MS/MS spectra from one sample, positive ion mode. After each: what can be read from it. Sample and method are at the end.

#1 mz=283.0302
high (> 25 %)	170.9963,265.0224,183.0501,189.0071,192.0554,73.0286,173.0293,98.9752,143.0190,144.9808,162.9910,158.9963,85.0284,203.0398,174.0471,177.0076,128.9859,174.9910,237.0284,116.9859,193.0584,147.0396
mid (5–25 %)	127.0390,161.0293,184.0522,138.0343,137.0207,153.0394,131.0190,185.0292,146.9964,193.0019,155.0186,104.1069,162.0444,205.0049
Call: Low-mass fragments fit 73.0286 C3H5O2+. No confident formula. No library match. Observed at 0.2 min.

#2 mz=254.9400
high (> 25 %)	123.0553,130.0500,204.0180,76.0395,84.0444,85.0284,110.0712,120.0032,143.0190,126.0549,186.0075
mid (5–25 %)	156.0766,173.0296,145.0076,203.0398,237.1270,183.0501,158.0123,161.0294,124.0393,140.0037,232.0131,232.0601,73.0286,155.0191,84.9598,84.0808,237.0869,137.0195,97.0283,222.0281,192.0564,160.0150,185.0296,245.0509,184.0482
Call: No confident formula. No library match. Observed at 0.2 min.

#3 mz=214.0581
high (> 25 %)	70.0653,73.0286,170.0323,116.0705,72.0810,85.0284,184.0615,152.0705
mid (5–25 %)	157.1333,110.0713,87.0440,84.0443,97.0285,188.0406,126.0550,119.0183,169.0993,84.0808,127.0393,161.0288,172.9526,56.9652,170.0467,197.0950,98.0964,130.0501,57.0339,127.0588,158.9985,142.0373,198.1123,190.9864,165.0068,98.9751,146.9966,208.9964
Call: Low-mass fragments fit 73.0286 C3H5O2+, 57.0339 C3H5O+. No confident formula. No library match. Observed at 0.3 min.

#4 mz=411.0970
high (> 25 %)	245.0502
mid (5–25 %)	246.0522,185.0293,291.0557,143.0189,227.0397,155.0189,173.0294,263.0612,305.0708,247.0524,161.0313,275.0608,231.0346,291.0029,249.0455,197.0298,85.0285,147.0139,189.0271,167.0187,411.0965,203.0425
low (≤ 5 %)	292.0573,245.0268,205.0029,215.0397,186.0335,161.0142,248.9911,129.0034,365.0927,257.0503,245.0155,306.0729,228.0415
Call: Formula candidates: C16H19N4O7S+ (100% of fragment height). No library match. Observed at 0.3 min.

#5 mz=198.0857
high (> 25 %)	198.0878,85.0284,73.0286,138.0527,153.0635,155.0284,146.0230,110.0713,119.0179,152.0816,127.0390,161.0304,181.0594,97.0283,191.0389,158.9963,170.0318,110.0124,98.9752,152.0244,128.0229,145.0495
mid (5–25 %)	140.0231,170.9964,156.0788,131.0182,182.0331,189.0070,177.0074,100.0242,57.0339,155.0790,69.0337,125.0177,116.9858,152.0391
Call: Losses from the precursor: NH3 to 181.0594, HNCO to 155.0790, CH3NO to 153.0635, CH2O2 to 152.0816. Low-mass fragments fit 73.0286 C3H5O2+, 57.0339 C3H5O+. No confident formula. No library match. Observed at 0.3 min.

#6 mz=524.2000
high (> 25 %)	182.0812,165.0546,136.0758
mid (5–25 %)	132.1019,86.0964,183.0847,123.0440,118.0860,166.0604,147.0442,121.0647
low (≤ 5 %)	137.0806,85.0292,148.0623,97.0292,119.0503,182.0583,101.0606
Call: Low-mass fragments fit 118.0860 C5H12NO2+, 86.0964 C5H12N+. No confident formula. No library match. Observed at 0.4 min.

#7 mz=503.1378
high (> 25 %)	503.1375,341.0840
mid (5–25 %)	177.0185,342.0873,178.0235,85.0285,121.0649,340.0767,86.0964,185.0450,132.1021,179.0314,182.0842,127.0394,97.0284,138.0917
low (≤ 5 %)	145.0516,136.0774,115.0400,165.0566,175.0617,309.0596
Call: Losses from the precursor: C6H10O5 to 341.0840. Low-mass fragments fit 86.0964 C5H12N+. No confident formula. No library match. Observed at 0.4 min.

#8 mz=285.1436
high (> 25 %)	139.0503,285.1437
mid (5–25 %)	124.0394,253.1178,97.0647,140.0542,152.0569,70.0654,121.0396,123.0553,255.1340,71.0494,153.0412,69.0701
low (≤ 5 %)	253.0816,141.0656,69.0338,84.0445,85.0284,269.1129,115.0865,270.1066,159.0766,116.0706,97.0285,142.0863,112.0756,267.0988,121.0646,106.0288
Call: Losses from the precursor: CH4O to 253.1178. Low-mass fragments fit 70.0654 C4H8N+, 69.0701 C5H9+. Formula candidates: C13H21N2O5+ (96% of fragment height). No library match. Observed at 0.4 min.

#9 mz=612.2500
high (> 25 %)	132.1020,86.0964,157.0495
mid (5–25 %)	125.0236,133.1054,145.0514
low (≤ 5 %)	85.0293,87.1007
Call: Main product ions: 157.0495 C7H9O4+, 132.1020 C6H14NO2+, 125.0236 C6H5O3+, 86.0964 C5H12N+. Ion formula probably C25H42NO16+. Likely class: Carboxylic acids and derivatives. Observed at 0.4 min.

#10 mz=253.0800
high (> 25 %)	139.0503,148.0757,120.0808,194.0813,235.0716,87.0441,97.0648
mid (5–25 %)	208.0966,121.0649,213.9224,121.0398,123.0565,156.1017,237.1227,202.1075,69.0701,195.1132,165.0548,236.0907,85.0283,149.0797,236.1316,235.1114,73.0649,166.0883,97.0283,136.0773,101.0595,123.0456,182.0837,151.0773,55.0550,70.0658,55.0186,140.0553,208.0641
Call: Low-mass fragments fit 87.0441 C4H7O2+, 69.0701 C5H9+, 55.0550 C4H7+. Formula candidates: C11H13N2O5+ (71% of fragment height). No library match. Observed at 0.4 min.

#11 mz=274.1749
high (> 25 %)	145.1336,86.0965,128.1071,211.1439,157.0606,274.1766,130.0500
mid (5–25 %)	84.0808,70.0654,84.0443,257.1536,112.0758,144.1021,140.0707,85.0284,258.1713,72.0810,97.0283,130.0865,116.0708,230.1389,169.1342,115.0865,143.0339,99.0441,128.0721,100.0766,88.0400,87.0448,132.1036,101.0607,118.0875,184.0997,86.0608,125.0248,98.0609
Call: Losses from the precursor: C5H7NO3 to 145.1336. Peaks explained: 145.1336 C7H17N2O+, 86.0965 C5H12N+. Likely formula C12H23N3O4 ([M+H]+, ion C12H24N3O4+). Likely class: Carboxylic acids and derivatives. Observed at 0.4 min.
Possible structures for C12H23N3O4 [M+H]+ (probability): CC(=O)NCCCCCNC(=O)CCC(N)C(=O)O (in silico) 0.20 | other 0.80

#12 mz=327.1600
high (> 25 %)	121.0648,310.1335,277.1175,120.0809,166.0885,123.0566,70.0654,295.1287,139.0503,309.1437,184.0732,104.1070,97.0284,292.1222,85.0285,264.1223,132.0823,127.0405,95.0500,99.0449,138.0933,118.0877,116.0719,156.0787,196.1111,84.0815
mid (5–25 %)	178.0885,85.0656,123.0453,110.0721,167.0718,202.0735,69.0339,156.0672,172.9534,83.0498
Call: Losses from the precursor: NH3 to 310.1335, H2O + NH3 to 292.1222. Low-mass fragments fit 118.0877 C5H12NO2+, 104.1070 C5H14NO+, 70.0654 C4H8N+. No confident formula. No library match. Observed at 0.4 min.

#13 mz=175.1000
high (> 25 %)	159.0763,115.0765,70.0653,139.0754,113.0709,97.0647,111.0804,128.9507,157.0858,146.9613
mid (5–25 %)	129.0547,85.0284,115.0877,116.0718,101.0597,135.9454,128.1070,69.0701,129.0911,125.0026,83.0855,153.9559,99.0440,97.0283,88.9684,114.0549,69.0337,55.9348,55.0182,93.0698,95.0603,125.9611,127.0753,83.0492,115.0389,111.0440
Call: Low-mass fragments fit 83.0855 C6H11+, 70.0653 C4H8N+, 69.0701 C5H9+. No confident formula. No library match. Observed at 0.5 min.

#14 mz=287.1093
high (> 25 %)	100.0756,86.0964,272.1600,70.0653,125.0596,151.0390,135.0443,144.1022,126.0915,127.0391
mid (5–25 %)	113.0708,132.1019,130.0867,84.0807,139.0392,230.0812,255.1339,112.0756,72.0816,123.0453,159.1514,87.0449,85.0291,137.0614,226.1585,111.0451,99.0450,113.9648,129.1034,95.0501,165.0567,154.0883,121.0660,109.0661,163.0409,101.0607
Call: Low-mass fragments fit 86.0964 C5H12N+, 84.0807 C5H10N+, 70.0653 C4H8N+. No confident formula. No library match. Observed at 0.5 min.

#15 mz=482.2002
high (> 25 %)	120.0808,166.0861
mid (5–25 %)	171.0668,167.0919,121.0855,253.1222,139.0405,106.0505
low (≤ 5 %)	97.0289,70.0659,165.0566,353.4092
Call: Formula candidates: C27H32NO5S+ (89% of fragment height); C23H32NO10+ (86% of fragment height). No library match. Observed at 0.5 min.

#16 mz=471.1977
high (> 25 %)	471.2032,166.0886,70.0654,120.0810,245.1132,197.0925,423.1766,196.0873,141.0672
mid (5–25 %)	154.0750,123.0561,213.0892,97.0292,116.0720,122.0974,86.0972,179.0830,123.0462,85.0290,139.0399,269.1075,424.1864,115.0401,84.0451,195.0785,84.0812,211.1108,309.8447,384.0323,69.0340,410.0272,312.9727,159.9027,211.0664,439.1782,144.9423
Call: Low-mass fragments fit 120.0810 C8H10N+, 116.0720 C5H10NO2+, 70.0654 C4H8N+. No confident formula. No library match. Observed at 0.5 min.

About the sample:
Source: Homo sapiens
MS platform: Q Exactive
Preparation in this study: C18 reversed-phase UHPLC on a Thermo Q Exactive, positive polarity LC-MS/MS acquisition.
Sample: method: C18 RP-UHPLC, positive mode, Q Exactive; material: feces
Study: ONR HumanStudy
Tags: Sleep
